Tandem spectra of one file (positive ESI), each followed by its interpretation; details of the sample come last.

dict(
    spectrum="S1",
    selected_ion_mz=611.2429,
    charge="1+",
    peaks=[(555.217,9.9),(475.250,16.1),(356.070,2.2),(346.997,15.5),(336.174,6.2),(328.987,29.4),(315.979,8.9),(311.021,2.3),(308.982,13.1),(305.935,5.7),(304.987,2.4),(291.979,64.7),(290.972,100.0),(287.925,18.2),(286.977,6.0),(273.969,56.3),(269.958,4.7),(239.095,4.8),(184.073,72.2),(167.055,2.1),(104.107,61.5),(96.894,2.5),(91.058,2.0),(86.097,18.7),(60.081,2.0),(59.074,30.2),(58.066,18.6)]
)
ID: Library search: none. No formula scored well. By mass alone: 104.107 C5H14NO+, 86.097 C5H12N+. It comes off at 855 s.

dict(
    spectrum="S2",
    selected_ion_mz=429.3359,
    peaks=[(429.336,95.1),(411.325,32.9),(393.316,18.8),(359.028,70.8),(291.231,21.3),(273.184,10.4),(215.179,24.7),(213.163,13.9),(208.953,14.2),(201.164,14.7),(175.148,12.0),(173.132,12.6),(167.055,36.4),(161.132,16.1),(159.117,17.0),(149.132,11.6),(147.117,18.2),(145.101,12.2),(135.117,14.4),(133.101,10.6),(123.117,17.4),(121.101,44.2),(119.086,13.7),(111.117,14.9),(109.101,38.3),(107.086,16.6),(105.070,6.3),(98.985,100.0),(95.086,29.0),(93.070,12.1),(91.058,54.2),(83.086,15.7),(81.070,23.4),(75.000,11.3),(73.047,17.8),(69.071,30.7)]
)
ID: C28H45O3+; most likely C28H44O3 as [M+H]+. No structure assigned. It comes off at 868 s.
Peaks: 69.071: C5H9+ | 81.070: C6H9+ | 83.086: C6H11+ | 93.070: C7H9+ | 95.086: C7H11+ | 105.070: C8H9+ | 107.086: C8H11+ | 109.101: C8H13+ | 111.117: C8H15+ | 119.086: C9H11+ | 121.101: C9H13+ | 123.117: C9H15+ | 133.101: C10H13+ | 135.117: C10H15+ | 145.101: C11H13+ | 147.117: C11H15+ | 149.132: C11H17+ | 159.117: C12H15+ | 161.132: C12H17+ | 173.132: C13H17+ | 175.148: C13H19+ | 201.164: C15H21+ | 213.163: C16H21+ | 215.179: C16H23+ | 393.316: C28H41O+ (2 H2O lost) | 429.336: C28H45O3+ (precursor)

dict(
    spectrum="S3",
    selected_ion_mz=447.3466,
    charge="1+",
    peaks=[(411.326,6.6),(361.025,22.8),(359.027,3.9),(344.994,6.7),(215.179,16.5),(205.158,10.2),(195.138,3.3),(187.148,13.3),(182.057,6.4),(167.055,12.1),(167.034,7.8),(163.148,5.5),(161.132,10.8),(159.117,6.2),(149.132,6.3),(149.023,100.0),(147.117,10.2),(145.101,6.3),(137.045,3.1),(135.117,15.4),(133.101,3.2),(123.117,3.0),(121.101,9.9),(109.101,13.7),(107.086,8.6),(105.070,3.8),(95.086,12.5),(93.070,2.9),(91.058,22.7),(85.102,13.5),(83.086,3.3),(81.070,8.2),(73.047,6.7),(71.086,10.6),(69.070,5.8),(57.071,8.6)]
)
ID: C28H47O4+; most likely C28H46O4 as [M+H]+. No structure assigned. It comes off at 868 s.
Peaks: 57.071: C4H9+ | 69.070: C5H9+ | 71.086: C5H11+ | 81.070: C6H9+ | 85.102: C6H13+ | 95.086: C7H11+ | 107.086: C8H11+ | 109.101: C8H13+ | 121.101: C9H13+ | 135.117: C10H15+ | 145.101: C11H13+ | 147.117: C11H15+ | 149.023: C8H5O3+ | 149.132: C11H17+ | 159.117: C12H15+ | 161.132: C12H17+ | 163.148: C12H19+ | 167.034: C8H7O4+ | 187.148: C14H19+ | 205.158: C14H21O+ | 215.179: C16H23+ | 411.326: C28H43O2+ (2 H2O lost)
Structure candidates for C28H46O4 [M+H]+, most likely first: CC(CCC(=O)OCC=CCO)C1CCC2C3CCC4CC(O)CCC4(C)C3CCC12C: 0.25 | CC(CCC(=O)OC(C)(C)C)C1CCC2C3C(O)CC4CC(=O)CCC4(C)C3CCC12C: 0.17 | something else: 0.58

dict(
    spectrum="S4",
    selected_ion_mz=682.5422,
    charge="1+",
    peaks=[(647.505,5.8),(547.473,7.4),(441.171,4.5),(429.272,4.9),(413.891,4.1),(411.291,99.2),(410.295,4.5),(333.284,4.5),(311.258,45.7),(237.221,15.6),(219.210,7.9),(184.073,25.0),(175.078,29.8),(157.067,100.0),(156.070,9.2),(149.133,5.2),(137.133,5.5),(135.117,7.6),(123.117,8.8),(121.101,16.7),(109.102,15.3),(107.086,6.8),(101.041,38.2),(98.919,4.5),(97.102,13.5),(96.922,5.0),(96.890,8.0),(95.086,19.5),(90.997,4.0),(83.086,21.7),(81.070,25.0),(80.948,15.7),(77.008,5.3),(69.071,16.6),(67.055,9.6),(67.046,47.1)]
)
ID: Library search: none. No formula scored well. By mass alone: 149.133 C11H17+, 137.133 C10H17+, 135.117 C10H15+, 123.117 C9H15+, 121.101 C9H13+, 109.102 C8H13+, 107.086 C8H11+, 97.102 C7H13+, 95.086 C7H11+, 83.086 C6H11+, 81.070 C6H9+. It comes off at 874 s.

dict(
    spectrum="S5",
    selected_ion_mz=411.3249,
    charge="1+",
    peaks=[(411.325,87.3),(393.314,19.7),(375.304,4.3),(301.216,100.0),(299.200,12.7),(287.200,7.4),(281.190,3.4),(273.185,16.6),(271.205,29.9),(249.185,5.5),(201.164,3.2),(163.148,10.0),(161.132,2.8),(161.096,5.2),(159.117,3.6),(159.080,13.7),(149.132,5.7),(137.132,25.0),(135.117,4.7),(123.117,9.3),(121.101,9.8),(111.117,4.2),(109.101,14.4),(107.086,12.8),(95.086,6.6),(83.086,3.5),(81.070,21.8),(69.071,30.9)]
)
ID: C28H43O2+; most likely C28H42O2 as [M+H]+. No structure assigned. It comes off at 877 s.
Peaks: 69.071: C5H9+ | 81.070: C6H9+ | 95.086: C7H11+ | 107.086: C8H11+ | 109.101: C8H13+ | 111.117: C8H15+ | 121.101: C9H13+ | 123.117: C9H15+ | 135.117: C10H15+ | 137.132: C10H17+ | 149.132: C11H17+ | 159.080: C11H11O+ | 161.096: C11H13O+ | 163.148: C12H19+ | 249.185: C16H25O2+ (C12H18 lost) | 271.205: C19H27O+ (C9H16O lost) | 273.185: C18H25O2+ (C10H18 lost) | 299.200: C20H27O2+ (C8H16 lost) | 411.325: C28H43O2+ (precursor)

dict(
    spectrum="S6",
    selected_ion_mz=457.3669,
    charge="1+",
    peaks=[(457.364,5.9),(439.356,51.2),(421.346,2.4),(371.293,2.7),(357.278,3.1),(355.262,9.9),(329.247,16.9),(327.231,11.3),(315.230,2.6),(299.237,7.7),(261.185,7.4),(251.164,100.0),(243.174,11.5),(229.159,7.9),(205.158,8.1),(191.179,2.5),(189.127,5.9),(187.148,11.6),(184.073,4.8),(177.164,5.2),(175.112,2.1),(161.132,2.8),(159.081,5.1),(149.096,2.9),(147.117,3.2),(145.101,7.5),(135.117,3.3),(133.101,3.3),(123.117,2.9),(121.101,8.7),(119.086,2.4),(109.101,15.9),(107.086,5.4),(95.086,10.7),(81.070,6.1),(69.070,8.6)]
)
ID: C30H49O3+; most likely C30H48O3 as [M+H]+. No structure assigned. It comes off at 878 s.
Peaks: 69.070: C5H9+ | 81.070: C6H9+ | 95.086: C7H11+ | 107.086: C8H11+ | 109.101: C8H13+ | 121.101: C9H13+ | 145.101: C11H13+ | 159.081: C11H11O+ | 177.164: C13H21+ | 187.148: C14H19+ | 189.127: C13H17O+ | 205.158: C14H21O+ | 229.159: C16H21O+ | 243.174: C17H23O+ | 251.164: C15H23O3+ | 261.185: C17H25O2+ (C13H24O lost) | 299.237: C21H31O+ (C9H18O2 lost) | 457.364: C30H49O3+ (precursor)
Structure candidates for C30H48O3 [M+H]+, most likely first: kansenonol, CC(CC=CC(C)(C)O)C1CCC2(C)C3=C(CCC12C)C1(C)CCC(O)C(C)(C)C1CC3=O: 0.05 | CC(C)=CCCC(C)C1CCC2(C)C3=C(C(=O)CC12C)C1(C)CCC(O)C(C)(C)C1CC3O: 0.05 | CC(C)=CCC(O)C(C)C1CCC2(C)C3C(=O)CC4C(C)(CCC(O)C4(C)C)C3=CCC12C: 0.04 | something else: 0.86

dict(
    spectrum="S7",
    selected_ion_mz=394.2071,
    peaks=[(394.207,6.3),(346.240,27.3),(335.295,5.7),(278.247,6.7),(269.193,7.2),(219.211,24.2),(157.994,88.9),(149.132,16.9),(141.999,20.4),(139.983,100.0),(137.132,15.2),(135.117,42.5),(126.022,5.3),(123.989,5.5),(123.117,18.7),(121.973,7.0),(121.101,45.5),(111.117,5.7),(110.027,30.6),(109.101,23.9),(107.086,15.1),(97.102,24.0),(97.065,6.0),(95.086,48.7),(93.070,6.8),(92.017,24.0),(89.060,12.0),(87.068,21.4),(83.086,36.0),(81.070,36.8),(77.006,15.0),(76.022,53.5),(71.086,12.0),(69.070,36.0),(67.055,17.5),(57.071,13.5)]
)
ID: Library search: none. No formula scored well. By mass alone: 149.132 C11H17+, 137.132 C10H17+, 135.117 C10H15+, 123.117 C9H15+, 121.101 C9H13+, 111.117 C8H15+, 109.101 C8H13+, 107.086 C8H11+, 97.102 C7H13+, 97.065 C6H9O+, 95.086 C7H11+, 93.070 C7H9+, 89.060 C4H9O2+, 83.086 C6H11+, 81.070 C6H9+, 71.086 C5H11+, 69.070 C5H9+, 67.055 C5H7+. It comes off at 878 s.

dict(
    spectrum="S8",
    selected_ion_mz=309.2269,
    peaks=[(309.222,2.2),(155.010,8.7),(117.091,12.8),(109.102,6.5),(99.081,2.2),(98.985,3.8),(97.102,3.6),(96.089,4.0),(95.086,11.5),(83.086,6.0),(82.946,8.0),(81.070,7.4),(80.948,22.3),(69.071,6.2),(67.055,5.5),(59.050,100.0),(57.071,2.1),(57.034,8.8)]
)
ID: C15H33O6+; most likely C15H32O6 as [M+H]+. No structure assigned. Class: Organooxygen compounds. It comes off at 878 s.
Peaks: 57.034: C3H5O+ | 59.050: C3H7O+ | 67.055: C5H7+ | 69.071: C5H9+ | 81.070: C6H9+ | 83.086: C6H11+ | 95.086: C7H11+ | 109.102: C8H13+ | 117.091: C6H13O2+ (C9H20O4 lost)
Structure candidates for C15H32O6 [M+H]+, most likely first: PPG (5), CC(O)COC(C)COC(C)COC(C)COC(C)CO: 0.30 | CC(O)COCC(C)OC(C)COCC(C)OC(C)CO: 0.05 | CC(O)COC(C)COCC(C)OCC(C)OCC(C)O: 0.03 | something else: 0.62

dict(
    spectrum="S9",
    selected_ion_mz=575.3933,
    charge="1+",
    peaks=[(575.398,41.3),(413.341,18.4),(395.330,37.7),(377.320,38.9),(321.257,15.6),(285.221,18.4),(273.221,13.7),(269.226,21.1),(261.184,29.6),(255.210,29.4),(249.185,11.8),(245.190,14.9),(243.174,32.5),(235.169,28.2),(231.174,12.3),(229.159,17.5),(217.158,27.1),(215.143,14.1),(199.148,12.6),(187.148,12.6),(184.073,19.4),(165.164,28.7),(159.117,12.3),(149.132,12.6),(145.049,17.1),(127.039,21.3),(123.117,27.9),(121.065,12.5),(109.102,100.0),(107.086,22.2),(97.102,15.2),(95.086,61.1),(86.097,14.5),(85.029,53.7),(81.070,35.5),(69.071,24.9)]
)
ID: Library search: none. No formula scored well. Neutral losses: C6H10O5 to 413.341, C6H12O6 to 395.330. By mass alone: 165.164 C12H21+, 127.039 C6H7O3+, 123.117 C9H15+, 121.065 C8H9O+, 109.102 C8H13+, 107.086 C8H11+, 97.102 C7H13+, 95.086 C7H11+, 86.097 C5H12N+, 85.029 C4H5O2+, 81.070 C6H9+, 69.071 C5H9+. It comes off at 881 s.

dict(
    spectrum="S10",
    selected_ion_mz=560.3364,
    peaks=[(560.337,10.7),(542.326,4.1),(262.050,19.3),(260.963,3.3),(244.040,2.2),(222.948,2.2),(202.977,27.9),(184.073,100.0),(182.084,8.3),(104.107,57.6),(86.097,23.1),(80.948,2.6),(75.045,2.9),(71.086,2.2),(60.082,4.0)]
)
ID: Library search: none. No formula scored well. By mass alone: 104.107 C5H14NO+, 86.097 C5H12N+. It comes off at 881 s.

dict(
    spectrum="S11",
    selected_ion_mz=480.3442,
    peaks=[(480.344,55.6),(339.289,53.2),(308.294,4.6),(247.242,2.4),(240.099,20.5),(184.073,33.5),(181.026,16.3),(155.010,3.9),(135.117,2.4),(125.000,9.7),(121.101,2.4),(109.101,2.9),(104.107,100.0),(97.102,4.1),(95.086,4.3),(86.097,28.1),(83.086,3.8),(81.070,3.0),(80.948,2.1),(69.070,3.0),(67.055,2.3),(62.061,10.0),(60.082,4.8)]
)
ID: C24H51NO6P+; most likely C24H50NO6P as [M+H]+. No structure assigned. Class: Glycerophospholipids. It comes off at 887 s.
Peaks: 60.082: C3H10N+ | 62.061: C2H8NO+ | 86.097: C5H12N+ | 95.086: C7H11+ | 97.102: C7H13+ | 104.107: C5H14NO+ | 125.000: C2H6O4P+ | 181.026: C5H10O5P+ | 184.073: C5H15NO4P+ | 240.099: C8H19NO5P+ | 480.344: C24H51NO6P+ (precursor)

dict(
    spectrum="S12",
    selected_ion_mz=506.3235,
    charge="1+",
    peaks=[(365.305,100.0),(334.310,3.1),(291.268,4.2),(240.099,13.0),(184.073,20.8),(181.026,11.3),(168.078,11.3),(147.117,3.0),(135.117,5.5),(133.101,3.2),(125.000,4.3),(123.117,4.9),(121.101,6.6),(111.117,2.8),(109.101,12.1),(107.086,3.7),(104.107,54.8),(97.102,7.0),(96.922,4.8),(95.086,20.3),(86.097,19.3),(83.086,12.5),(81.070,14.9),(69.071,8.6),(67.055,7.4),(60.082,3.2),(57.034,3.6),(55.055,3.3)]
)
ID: Ion formula C25H49NO7P+; adduct and structure open. Class: Glycerophospholipids. It comes off at 888 s.
Peaks: 67.055: C5H7+ | 69.071: C5H9+ | 81.070: C6H9+ | 83.086: C6H11+ | 86.097: C5H12N+ | 95.086: C7H11+ | 97.102: C7H13+ | 104.107: C5H14NO+ | 109.101: C8H13+ | 121.101: C9H13+ | 123.117: C9H15+ | 125.000: C2H6O4P+ | 135.117: C10H15+ | 168.078: C5H15NO3P+ | 181.026: C5H10O5P+ | 184.073: C5H15NO4P+ | 291.268: C20H35O+

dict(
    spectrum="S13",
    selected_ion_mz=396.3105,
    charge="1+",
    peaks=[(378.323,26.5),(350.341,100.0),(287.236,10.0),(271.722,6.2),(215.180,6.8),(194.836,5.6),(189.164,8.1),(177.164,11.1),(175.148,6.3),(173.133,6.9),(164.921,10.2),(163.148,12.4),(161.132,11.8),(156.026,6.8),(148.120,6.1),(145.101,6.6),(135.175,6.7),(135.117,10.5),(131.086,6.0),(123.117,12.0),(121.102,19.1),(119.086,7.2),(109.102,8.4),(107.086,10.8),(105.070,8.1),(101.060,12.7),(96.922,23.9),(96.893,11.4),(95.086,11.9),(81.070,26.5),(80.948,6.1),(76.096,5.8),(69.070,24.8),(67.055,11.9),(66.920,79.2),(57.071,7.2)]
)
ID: Ion formula probably C23H42NO4+. It comes off at 888 s.

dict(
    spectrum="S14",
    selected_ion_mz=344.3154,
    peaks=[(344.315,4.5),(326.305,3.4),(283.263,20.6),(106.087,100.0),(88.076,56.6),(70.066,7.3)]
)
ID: [M+H]+ of C20H41NO3; probably N,N-bis(2-hydroxyethyl)hexadecanamide, CCCCCCCCCCCCCCCC(=O)N(CCO)CCO or a near isomer. Class: Fatty Acyls. It comes off at 891 s.
Peaks: 70.066: C4H8N+ | 88.076: C4H10NO+ | 106.087: C4H12NO2+ | 344.315: C20H42NO3+ (precursor)
Structure candidates for C20H41NO3 [M+H]+, most likely first: N,N-bis(2-hydroxyethyl)hexadecanamide, CCCCCCCCCCCCCCCC(=O)N(CCO)CCO: 0.78 | something else: 0.22

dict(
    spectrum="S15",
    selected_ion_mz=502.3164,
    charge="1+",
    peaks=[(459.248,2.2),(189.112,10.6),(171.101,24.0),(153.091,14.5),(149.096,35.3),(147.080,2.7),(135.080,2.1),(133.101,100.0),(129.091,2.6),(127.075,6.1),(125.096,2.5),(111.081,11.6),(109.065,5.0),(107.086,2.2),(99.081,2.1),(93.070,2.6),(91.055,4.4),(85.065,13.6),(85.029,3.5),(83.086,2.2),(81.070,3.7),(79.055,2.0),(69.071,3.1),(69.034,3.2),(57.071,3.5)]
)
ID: Likely CCCc1ccc(C2OC(C(O)CO)C3OC(c4ccc(CCC)cc4)OC(CCC)C3O2)cc1 (C29H40O6, [M+NH4]+). Class: Benzene and substituted derivatives. It comes off at 897 s.
Peaks: 85.065: C5H9O+ | 91.055: C7H7+ benzyl/tropylium | 109.065: C7H9O+ | 111.081: C7H11O+ | 127.075: C7H11O2+ | 133.101: C10H13+ | 149.096: C10H13O+ | 153.091: C9H13O2+ | 171.101: C9H15O3+ | 189.112: C9H17O4+
Structure candidates for C29H40O6 [M+NH4]+, most likely first: CCCc1ccc(C2OC(C(O)CO)C3OC(c4ccc(CCC)cc4)OC(CCC)C3O2)cc1: 0.81 | something else: 0.19

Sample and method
Organism listed for the study: Bathymodiolus antarcticus|1684310
Acquired on: Q Exactive
Preparation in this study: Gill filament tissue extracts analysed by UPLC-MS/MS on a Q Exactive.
Material: gill filament
Title: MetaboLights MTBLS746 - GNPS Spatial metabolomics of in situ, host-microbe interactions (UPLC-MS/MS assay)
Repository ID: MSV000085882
